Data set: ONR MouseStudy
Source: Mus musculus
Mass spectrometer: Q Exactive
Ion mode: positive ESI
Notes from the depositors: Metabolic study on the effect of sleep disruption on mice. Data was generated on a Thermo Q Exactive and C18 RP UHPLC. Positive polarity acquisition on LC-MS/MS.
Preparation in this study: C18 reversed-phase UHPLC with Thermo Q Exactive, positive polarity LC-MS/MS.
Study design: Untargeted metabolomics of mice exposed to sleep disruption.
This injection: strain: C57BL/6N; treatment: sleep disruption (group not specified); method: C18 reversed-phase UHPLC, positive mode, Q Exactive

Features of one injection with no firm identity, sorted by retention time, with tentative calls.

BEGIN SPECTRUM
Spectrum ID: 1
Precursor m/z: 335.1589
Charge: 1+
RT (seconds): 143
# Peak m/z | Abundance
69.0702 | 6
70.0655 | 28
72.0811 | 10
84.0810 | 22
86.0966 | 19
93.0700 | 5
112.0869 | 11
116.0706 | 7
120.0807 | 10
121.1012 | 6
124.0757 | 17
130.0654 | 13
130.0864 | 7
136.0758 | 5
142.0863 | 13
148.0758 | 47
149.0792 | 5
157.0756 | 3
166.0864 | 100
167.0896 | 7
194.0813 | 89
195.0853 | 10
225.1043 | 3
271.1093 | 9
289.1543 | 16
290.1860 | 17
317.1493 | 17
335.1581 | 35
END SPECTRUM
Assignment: Losses from the precursor: H2O to 317.1493, CH2O2 to 289.1543. Tentative composition C17H23N2O5+. A better scan would help confirm this.

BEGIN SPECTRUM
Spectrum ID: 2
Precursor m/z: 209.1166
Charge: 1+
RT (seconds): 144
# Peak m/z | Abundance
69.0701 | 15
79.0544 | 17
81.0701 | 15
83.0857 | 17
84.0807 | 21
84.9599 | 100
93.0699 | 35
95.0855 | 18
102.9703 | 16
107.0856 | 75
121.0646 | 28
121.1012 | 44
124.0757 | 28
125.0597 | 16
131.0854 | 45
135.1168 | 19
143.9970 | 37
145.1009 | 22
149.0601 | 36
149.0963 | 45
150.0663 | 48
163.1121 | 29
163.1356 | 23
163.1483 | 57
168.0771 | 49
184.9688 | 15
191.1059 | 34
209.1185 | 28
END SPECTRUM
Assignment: Losses from the precursor: H2O to 191.1059, CH2O2 to 163.1121, C2H4O2 to 149.0963, CH2O2 + H2O to 145.1009. Small ions: 145.1009 C11H13+, 131.0854 C10H11+, 107.0856 C8H11+, 93.0699 C7H9+, 84.0807 C5H10N+.

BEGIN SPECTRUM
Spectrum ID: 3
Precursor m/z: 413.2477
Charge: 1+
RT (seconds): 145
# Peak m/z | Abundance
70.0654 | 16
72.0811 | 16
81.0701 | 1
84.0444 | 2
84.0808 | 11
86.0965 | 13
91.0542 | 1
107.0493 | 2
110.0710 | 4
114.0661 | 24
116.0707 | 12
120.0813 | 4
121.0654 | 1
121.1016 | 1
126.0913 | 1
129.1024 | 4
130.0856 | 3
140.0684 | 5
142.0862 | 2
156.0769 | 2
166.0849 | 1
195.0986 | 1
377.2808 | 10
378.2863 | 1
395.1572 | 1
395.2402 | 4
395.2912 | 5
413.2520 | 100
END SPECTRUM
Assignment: Small ions: 116.0707 C5H10NO2+, 86.0965 C5H12N+, 84.0808 C5H10N+, 72.0811 C4H10N+, 70.0654 C4H8N+.

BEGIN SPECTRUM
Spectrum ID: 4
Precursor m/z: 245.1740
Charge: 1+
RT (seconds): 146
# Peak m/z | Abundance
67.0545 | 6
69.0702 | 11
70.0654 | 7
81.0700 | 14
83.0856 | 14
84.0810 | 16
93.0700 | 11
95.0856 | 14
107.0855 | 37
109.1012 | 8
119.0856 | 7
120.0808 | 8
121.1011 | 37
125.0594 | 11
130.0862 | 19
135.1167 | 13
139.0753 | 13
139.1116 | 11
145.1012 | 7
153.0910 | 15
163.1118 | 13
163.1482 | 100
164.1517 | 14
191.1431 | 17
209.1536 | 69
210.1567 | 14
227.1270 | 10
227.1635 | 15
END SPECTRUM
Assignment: Losses from the precursor: H2O to 227.1635, 2 H2O to 209.1536, 3 H2O to 191.1431. Small ions: 95.0856 C7H11+, 84.0810 C5H10N+, 83.0856 C6H11+, 81.0700 C6H9+, 69.0702 C5H9+.

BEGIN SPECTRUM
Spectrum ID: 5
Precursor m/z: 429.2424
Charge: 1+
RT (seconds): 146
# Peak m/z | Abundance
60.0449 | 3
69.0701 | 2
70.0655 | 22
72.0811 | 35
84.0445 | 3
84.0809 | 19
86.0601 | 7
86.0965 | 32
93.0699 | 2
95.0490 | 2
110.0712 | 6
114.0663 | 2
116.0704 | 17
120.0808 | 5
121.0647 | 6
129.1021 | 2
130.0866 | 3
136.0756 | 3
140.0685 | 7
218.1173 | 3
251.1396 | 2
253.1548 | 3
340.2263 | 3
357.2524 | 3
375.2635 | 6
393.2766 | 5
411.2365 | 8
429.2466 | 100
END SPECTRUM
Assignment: Small ions: 116.0704 C5H10NO2+, 86.0965 C5H12N+, 84.0809 C5H10N+, 72.0811 C4H10N+, 70.0655 C4H8N+.

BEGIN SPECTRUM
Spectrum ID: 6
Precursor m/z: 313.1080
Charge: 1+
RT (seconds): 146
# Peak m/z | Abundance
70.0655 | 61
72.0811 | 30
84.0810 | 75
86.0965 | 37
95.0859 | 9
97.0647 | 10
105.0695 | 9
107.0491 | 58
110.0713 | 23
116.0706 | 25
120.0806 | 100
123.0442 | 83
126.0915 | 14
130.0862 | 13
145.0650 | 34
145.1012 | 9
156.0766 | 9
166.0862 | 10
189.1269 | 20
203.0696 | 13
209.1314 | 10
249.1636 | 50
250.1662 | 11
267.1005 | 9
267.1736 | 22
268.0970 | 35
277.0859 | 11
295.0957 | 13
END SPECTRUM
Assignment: Losses from the precursor: 2 H2O to 277.0859. Small ions: 120.0806 C8H10N+, 86.0965 C5H12N+, 84.0810 C5H10N+, 72.0811 C4H10N+, 70.0655 C4H8N+.

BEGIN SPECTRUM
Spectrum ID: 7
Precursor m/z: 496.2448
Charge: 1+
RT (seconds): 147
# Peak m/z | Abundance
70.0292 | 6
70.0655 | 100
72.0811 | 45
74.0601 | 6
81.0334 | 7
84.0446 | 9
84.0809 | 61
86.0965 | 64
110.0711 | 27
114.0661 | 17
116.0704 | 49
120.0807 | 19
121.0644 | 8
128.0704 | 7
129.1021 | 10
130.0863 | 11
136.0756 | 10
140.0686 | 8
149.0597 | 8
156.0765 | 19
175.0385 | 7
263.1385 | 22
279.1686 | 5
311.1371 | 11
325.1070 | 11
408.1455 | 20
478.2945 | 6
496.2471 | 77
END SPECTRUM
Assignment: Tentative composition C27H34N3O6+.
Candidates for C27H33N3O6 [M+H]+, with the chance of each: 0.09 COc1c2ccc(c1OC)Oc1cc(ccc1O)C=CC(=O)NCCCNCCCCNC(=O)C=C2; 0.05 COc1cc2cc(OC)c1C=CC(=O)NCCCCNCCCNC(=O)C=Cc1ccc(O)c(c1)O2; 0.04 COc1cc2ccc1Oc1cc(cc(OC)c1O)C=CC(=O)NCCCCNCCCNC(=O)C=C2 (in silico); 0.82 none of these

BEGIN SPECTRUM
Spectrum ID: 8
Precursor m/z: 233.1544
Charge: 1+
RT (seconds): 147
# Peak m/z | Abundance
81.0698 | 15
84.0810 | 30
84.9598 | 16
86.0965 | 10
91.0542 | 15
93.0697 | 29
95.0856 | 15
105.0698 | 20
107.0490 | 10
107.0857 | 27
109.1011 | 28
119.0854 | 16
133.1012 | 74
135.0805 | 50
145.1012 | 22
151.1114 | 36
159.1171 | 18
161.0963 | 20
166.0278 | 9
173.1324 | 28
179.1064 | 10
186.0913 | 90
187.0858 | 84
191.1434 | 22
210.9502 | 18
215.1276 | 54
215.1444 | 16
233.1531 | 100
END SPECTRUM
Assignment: Losses from the precursor: H2O to 215.1444, C2H2O to 191.1434, C2H4O2 to 173.1324. Small ions: 173.1324 C13H17+, 133.1012 C10H13+, 109.1011 C8H13+, 93.0697 C7H9+, 84.0810 C5H10N+.

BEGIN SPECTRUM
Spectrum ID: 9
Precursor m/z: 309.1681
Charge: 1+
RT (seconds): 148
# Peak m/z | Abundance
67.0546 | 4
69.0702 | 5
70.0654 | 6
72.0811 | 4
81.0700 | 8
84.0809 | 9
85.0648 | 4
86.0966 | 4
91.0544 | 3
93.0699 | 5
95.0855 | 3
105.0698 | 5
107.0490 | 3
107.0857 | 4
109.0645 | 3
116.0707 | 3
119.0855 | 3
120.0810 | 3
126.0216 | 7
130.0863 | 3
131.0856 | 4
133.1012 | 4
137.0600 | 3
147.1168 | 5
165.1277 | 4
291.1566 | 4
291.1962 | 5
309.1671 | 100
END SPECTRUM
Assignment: Losses from the precursor: H2O to 291.1566, C6H10O5 to 147.1168. Small ions: 93.0699 C7H9+, 84.0809 C5H10N+, 81.0700 C6H9+, 70.0654 C4H8N+, 69.0702 C5H9+.

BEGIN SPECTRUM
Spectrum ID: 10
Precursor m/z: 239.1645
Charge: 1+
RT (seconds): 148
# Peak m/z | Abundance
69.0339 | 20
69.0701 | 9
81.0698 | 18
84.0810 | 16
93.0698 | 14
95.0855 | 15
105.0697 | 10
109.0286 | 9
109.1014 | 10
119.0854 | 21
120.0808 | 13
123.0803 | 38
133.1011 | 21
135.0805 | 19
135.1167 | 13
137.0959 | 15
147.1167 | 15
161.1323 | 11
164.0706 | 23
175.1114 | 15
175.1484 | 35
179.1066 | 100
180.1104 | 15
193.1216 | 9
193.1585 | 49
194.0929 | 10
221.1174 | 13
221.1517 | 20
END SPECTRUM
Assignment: Losses from the precursor: CH2O2 to 193.1585, CH2O2 + H2O to 175.1484. Small ions: 147.1167 C11H15+, 133.1011 C10H13+, 119.0854 C9H11+, 95.0855 C7H11+, 81.0698 C6H9+.

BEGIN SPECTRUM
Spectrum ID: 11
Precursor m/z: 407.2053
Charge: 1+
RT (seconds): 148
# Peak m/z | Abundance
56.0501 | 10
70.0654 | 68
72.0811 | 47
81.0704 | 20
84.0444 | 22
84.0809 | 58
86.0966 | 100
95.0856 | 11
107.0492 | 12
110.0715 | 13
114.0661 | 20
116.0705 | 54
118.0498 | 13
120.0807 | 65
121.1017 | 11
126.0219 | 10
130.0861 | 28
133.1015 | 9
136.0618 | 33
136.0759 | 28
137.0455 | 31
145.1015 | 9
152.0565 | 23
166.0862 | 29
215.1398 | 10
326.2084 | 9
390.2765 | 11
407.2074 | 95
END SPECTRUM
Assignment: Small ions: 120.0807 C8H10N+, 116.0705 C5H10NO2+, 86.0966 C5H12N+, 84.0809 C5H10N+, 70.0654 C4H8N+.

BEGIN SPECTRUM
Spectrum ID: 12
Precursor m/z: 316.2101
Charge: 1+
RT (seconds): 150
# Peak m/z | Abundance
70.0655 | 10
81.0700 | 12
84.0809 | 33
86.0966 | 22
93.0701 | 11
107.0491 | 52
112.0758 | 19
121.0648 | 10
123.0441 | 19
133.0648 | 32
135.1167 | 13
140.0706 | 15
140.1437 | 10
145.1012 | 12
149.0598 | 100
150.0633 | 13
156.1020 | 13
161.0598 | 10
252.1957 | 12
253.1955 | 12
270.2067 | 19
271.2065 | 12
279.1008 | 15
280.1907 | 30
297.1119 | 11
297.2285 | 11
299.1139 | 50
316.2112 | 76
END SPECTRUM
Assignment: Losses from the precursor: 2 H2O to 280.1907, CH2O2 + H2O to 252.1957. Tentative composition C16H30NO5+. A better scan would help confirm this.

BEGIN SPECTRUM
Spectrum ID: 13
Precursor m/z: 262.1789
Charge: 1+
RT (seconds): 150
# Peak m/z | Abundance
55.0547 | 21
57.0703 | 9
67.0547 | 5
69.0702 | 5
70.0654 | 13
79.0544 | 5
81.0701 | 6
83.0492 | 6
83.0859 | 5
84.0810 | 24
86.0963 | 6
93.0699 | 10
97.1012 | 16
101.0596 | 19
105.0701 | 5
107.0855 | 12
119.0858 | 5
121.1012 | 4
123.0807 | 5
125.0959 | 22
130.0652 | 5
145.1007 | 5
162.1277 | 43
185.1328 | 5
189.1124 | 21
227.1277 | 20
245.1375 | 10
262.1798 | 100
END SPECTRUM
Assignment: Small ions: 162.1277 C11H16N+, 97.1012 C7H13+, 84.0810 C5H10N+, 70.0654 C4H8N+, 55.0547 C4H7+. Tentative formulas, best first: C16H24NO2+ 0.29.

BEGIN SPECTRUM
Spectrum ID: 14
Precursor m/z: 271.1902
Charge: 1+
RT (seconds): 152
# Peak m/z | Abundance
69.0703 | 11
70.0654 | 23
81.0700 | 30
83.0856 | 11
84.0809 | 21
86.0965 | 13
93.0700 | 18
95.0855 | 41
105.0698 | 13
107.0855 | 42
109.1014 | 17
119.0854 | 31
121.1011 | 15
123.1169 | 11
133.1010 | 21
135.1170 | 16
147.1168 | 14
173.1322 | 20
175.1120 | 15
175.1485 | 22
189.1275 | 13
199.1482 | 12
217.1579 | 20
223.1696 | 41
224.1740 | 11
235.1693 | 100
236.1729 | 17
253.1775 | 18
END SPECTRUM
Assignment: Losses from the precursor: 2 H2O to 235.1693, 3 H2O to 217.1579. Small ions: 107.0855 C8H11+, 95.0855 C7H11+, 84.0809 C5H10N+, 81.0700 C6H9+, 70.0654 C4H8N+.

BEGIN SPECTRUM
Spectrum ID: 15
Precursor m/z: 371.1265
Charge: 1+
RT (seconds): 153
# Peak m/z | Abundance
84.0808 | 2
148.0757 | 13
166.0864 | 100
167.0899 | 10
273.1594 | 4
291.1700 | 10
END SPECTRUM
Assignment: Losses from the precursor: SO3 to 291.1700. Tentative formulas, best first: C16H23N2O6S+ 0.35.

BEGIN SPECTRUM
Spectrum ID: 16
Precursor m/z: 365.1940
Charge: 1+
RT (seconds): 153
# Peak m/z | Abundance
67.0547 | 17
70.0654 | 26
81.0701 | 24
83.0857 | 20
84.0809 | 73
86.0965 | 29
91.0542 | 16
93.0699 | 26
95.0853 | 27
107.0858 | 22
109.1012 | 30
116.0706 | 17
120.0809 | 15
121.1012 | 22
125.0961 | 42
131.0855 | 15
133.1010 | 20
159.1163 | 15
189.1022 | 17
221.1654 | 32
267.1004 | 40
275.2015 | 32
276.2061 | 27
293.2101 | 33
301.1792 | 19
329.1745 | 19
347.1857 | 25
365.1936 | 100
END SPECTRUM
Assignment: Losses from the precursor: 2 H2O to 329.1745, CH2O2 + H2O to 301.1792. Small ions: 109.1012 C8H13+, 95.0853 C7H11+, 93.0699 C7H9+, 86.0965 C5H12N+, 84.0809 C5H10N+.

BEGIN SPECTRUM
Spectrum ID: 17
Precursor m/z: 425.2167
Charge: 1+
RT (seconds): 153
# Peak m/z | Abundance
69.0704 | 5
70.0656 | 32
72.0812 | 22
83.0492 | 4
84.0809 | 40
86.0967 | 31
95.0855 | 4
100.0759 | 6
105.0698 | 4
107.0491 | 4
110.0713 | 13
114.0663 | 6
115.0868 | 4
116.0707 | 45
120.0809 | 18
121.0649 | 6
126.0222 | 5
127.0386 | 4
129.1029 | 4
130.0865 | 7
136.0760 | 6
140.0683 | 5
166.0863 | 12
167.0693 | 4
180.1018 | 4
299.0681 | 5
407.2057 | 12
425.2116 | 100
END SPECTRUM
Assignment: Losses from the precursor: H2O to 407.2057. Small ions: 116.0707 C5H10NO2+, 86.0967 C5H12N+, 84.0809 C5H10N+, 72.0812 C4H10N+, 70.0656 C4H8N+. Tentative formulas, best first: C23H29N4O4+ 0.19.

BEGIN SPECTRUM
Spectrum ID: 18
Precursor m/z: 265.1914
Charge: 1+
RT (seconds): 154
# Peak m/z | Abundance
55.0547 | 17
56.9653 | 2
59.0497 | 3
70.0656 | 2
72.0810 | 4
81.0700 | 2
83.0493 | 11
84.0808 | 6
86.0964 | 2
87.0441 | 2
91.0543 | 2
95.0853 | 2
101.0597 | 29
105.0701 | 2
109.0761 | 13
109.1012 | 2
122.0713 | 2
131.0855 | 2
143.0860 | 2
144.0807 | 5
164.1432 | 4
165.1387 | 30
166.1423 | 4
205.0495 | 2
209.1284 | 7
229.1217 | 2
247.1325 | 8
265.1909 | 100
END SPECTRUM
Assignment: Losses from the precursor: C4H8 to 209.1284. Tentative composition C15H25N2O2+.

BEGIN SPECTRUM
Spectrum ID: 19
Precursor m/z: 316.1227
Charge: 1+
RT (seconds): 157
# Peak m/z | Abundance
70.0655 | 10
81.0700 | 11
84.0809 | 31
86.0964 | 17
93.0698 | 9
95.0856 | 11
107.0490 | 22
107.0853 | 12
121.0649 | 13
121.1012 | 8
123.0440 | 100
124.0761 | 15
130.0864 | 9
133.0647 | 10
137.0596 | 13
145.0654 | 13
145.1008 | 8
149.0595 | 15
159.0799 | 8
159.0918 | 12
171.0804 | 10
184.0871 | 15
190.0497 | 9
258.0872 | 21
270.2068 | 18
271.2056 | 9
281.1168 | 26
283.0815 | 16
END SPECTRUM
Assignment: Small ions: 159.0918 C10H11N2+, 124.0761 C7H10NO+, 107.0853 C8H11+, 86.0964 C5H12N+, 84.0809 C5H10N+.
